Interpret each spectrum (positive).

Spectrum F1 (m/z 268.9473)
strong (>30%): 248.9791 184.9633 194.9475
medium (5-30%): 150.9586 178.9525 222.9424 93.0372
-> Likely inorganic or metal-containing ion.

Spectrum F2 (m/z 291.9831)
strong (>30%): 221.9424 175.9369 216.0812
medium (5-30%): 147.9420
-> Likely inorganic or metal-containing ion.

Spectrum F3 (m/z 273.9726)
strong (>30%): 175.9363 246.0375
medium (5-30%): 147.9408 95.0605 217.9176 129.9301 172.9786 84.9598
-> Likely inorganic or metal-containing ion.

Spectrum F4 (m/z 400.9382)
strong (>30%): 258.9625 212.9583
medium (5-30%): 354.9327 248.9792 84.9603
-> Likely inorganic or metal-containing ion.

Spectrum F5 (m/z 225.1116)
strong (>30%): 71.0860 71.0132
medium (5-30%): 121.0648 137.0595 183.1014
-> Best ion formula, uncertain: C12H17O4+.
Fragment ions: m/z 183.1014 C10H15O3+; m/z 137.0595 C8H9O2+; m/z 121.0648 C8H9O+; m/z 71.0860 C5H11+; m/z 71.0132 C3H3O2+

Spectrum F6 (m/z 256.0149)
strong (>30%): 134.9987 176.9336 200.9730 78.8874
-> Likely inorganic or metal-containing ion.

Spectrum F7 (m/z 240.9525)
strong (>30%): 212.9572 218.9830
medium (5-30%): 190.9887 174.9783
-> Likely inorganic or metal-containing ion.

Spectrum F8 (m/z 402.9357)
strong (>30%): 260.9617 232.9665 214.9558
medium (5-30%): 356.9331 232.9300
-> Likely inorganic or metal-containing ion.

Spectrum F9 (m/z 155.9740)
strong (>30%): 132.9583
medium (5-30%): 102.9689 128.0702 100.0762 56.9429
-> Likely inorganic or metal-containing ion.

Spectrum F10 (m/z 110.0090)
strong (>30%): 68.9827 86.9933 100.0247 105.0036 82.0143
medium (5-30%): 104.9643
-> Probably not a sample metabolite as such: magnesium adduct ion, MgC3H4NO2+.

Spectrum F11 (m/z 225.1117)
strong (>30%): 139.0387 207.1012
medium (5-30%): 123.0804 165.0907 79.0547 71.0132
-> Best ion formula, uncertain: C12H17O4+.
Fragment ions: m/z 207.1012 C12H15O3+; m/z 165.0907 C10H13O2+; m/z 139.0387 C7H7O3+; m/z 123.0804 C8H11O+; m/z 79.0547 C6H7+; m/z 71.0132 C3H3O2+

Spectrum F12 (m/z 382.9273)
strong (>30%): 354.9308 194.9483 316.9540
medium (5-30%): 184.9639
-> Likely inorganic or metal-containing ion.

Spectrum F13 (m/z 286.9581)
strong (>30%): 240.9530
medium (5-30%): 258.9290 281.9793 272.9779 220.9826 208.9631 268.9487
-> Likely inorganic or metal-containing ion.

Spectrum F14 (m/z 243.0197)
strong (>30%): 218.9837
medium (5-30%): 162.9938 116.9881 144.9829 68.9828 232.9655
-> Likely inorganic or metal-containing ion.

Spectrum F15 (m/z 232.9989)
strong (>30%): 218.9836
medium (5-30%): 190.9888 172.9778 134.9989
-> Likely inorganic or metal-containing ion.

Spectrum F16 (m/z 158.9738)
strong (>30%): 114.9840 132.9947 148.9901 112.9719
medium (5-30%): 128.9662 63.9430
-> Likely inorganic or metal-containing ion.
